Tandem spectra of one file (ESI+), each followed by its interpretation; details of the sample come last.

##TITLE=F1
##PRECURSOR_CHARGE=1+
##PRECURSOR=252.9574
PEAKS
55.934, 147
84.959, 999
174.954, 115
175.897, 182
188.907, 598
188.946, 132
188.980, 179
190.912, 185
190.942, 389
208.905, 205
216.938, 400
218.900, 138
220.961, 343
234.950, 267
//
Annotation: Reads as inorganic or metal-containing ion. It comes off at 18.4 min.

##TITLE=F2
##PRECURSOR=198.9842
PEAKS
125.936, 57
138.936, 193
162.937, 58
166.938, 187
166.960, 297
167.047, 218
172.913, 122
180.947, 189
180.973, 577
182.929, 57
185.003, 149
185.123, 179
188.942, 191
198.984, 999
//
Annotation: Reads as inorganic or metal-containing ion. It comes off at 18.7 min.

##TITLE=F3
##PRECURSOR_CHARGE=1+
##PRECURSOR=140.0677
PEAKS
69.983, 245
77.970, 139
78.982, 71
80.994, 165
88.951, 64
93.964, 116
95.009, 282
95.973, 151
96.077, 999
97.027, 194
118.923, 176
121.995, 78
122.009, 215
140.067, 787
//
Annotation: Tentative composition C5H11NNaO2+. A better scan would help confirm this. It comes off at 20.0 min.
Peaks: 140.067: C5H11NNaO2+ (precursor); 96.077: C4H11NNa+ (CO2 lost); 95.009: C3H4NaO2+ (C2H7N lost); 80.994: C2H2NaO2+ (C3H9N lost)

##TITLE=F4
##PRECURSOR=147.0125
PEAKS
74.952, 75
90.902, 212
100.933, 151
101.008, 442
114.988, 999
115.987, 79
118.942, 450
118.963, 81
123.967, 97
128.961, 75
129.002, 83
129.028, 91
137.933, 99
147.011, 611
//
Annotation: Reads as inorganic or metal-containing ion. It comes off at 19.5 min.

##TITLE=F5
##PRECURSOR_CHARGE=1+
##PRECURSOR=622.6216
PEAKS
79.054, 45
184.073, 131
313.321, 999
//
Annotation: Tentative formulas, best first: C39H80N3O2+ 0.12. It comes off at 18.0 min.

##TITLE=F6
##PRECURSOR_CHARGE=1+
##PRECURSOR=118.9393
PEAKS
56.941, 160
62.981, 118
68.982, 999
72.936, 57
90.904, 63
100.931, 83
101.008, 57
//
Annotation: Reads as inorganic or metal-containing ion. It comes off at 19.4 min.

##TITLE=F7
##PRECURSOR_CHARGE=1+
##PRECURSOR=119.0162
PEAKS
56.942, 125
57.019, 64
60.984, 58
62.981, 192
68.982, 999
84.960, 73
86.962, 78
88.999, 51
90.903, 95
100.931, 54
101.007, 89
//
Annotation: Reads as inorganic or metal-containing ion. It comes off at 19.1 min.

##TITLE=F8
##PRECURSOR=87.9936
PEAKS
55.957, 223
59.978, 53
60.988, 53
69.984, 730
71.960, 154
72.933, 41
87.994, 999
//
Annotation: Reads as inorganic or metal-containing ion. It comes off at 19.8 min.

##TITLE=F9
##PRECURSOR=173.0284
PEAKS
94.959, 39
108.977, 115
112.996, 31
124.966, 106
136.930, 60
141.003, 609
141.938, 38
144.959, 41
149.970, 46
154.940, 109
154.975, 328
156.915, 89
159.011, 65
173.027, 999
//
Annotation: Reads as inorganic or metal-containing ion. It comes off at 18.8 min.

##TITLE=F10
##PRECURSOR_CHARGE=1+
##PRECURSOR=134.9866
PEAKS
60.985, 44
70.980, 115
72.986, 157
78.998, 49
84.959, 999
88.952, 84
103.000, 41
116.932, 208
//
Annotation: Reads as inorganic or metal-containing ion. It comes off at 20.0 min.

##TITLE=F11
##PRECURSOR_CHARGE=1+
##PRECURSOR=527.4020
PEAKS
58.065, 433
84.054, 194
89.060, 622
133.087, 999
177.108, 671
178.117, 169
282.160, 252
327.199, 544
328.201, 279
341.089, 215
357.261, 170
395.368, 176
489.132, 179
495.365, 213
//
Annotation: Not annotated. It comes off at 17.8 min.

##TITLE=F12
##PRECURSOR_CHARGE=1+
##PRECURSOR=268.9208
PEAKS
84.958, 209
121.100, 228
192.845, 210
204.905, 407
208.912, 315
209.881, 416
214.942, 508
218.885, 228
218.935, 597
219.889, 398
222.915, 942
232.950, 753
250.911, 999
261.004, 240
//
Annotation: Reads as inorganic or metal-containing ion. It comes off at 19.4 min.

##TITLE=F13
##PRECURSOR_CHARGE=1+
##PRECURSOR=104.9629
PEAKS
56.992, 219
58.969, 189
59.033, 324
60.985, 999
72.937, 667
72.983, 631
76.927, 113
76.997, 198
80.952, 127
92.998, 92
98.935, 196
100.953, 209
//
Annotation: Reads as inorganic or metal-containing ion. It comes off at 18.5 min.

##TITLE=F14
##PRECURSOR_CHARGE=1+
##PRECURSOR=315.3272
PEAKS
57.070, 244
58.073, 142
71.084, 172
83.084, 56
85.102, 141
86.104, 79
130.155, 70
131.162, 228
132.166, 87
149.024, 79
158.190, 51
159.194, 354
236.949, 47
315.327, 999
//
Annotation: Unassigned. It comes off at 18.0 min.

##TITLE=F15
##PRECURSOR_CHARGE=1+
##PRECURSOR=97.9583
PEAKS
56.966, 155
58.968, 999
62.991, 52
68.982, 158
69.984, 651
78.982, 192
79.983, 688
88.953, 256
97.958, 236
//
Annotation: Reads as inorganic or metal-containing ion. It comes off at 19.1 min.

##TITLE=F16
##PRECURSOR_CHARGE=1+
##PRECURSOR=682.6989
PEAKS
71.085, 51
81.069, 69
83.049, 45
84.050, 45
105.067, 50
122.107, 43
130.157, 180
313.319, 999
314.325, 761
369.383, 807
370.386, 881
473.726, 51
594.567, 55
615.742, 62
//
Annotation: Not annotated. It comes off at 17.9 min.

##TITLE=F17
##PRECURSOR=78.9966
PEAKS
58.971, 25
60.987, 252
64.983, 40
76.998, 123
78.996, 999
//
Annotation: Reads as inorganic or metal-containing ion. A better scan would help confirm this. It comes off at 19.8 min.

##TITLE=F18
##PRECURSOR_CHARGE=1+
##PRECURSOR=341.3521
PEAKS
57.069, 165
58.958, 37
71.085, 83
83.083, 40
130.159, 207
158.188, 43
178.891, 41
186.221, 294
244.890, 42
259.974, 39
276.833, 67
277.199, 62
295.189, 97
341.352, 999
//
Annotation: Tentative composition C21H45N2O+. It comes off at 18.1 min.
Chance of each structure for C21H44N2O [M+H]+: 20% 1-dodecyl-3-octylurea, CCCCCCCCCCCCNC(=O)NCCCCCCCC; 14% 1-dodecyl-3-(2,2,3,3-tetramethylbutyl)urea, CCCCCCCCCCCCNC(=O)NCC(C)(C)C(C)(C)C; 4% icosylurea, CCCCCCCCCCCCCCCCCCCCNC(N)=O; 62% something else
Peaks: 341.352: C21H45N2O+ (precursor); 186.221: C12H28N+; 130.159: C8H20N+; 71.085: C5H11+; 57.069: C4H9+

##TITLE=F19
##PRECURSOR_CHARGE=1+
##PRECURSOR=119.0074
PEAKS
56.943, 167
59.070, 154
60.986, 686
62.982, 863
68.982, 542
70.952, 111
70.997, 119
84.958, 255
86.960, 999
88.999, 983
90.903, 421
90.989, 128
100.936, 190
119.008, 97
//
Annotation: Reads as inorganic or metal-containing ion. It comes off at 18.3 min.

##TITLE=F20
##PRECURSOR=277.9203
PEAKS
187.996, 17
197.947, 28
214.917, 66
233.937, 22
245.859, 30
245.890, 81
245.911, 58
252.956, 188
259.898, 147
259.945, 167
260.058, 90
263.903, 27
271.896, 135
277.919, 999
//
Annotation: Reads as inorganic or metal-containing ion. It comes off at 18.6 min.

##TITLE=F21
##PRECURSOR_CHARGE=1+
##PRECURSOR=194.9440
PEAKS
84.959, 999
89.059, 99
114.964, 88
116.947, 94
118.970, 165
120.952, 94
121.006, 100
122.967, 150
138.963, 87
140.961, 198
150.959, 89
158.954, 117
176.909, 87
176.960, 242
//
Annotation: Reads as inorganic or metal-containing ion. It comes off at 19.9 min.

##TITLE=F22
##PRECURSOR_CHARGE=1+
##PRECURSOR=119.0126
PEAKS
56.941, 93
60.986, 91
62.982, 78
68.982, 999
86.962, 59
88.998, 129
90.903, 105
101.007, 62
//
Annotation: Reads as inorganic or metal-containing ion. It comes off at 19.0 min.

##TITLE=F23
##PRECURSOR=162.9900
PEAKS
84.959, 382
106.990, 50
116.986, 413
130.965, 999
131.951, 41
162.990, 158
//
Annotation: Reads as inorganic or metal-containing ion. It comes off at 18.9 min.

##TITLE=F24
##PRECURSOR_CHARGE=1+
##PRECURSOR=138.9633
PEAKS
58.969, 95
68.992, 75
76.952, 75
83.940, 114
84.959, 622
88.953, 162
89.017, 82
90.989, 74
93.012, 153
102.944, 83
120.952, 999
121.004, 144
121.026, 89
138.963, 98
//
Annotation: Reads as inorganic or metal-containing ion. It comes off at 19.6 min.

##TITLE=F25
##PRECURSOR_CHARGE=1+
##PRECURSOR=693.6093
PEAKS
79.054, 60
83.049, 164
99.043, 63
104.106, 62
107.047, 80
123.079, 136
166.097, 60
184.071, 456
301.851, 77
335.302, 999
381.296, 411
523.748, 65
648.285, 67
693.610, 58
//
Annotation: Unassigned. It comes off at 18.0 min.

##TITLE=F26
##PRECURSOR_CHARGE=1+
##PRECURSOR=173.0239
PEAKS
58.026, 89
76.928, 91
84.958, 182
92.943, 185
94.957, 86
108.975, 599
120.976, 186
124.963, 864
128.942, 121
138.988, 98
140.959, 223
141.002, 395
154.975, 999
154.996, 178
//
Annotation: Reads as inorganic or metal-containing ion. It comes off at 18.5 min.

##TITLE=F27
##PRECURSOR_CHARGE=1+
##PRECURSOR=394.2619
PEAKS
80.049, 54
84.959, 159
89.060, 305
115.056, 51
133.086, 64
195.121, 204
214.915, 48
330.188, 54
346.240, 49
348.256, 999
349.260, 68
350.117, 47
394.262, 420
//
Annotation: Tentative composition C19H40NO5S+. It comes off at 17.9 min.
Peaks: 394.262: C19H40NO5S+ (precursor); 348.256: C18H38NO3S+ (CH2O2 lost); 346.240: C18H36NO3S+ (CH4O2 lost); 195.121: C8H19O5+; 80.049: C5H6N+

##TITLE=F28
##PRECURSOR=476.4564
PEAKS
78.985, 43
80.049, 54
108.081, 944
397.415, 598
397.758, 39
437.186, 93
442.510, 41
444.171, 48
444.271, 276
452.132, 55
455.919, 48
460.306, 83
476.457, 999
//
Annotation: No annotation. It comes off at 17.9 min.

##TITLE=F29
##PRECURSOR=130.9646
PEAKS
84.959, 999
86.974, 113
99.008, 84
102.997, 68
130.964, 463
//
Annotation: Reads as inorganic or metal-containing ion. A better scan would help confirm this. It comes off at 18.0 min.

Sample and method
Sample origin: Mus musculus
MS platform: 6545 Q-TOF LC/MS
Preparation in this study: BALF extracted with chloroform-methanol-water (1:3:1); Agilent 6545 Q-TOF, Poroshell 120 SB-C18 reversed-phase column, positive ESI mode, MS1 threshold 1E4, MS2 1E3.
Study design: Bronchoalveolar lavage fluid from mice with or without induced acute respiratory distress syndrome (ARDS) was profiled by untargeted LC-MS/MS. ARDS mice received sham, LPS, or engineered extracellular vesicles (IL4 or IL10) treatments, compared with healthy controls.
Health: ARDS
Extract: chloroform-methanol-water (1:3:1)
Treatment: ARDS, engineered EVs (IL10)
Material: bronchoalveolar lavage fluid
Latitude and longitude as deposited: 40.00 N, 83.02 W
Study: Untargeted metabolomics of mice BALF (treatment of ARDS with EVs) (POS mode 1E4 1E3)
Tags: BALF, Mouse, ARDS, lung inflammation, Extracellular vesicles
